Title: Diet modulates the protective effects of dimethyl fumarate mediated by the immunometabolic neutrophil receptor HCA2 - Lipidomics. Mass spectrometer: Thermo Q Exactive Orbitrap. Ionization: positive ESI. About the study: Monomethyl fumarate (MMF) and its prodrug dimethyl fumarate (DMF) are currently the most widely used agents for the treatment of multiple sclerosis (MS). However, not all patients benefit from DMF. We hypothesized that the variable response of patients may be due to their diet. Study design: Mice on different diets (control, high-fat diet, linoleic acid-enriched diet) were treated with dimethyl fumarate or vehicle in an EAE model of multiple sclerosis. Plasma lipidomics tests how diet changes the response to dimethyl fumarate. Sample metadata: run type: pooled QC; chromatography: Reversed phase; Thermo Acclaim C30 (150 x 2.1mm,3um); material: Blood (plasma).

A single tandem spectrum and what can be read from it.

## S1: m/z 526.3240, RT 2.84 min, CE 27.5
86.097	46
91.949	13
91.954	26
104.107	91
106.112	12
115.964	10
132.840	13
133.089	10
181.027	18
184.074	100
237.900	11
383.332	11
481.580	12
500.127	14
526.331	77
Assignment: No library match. No formula scored well. Small ions: 104.107 C5H14NO+, 86.097 C5H12N+. Often a marker: 104.107 (choline); isomers are possible.
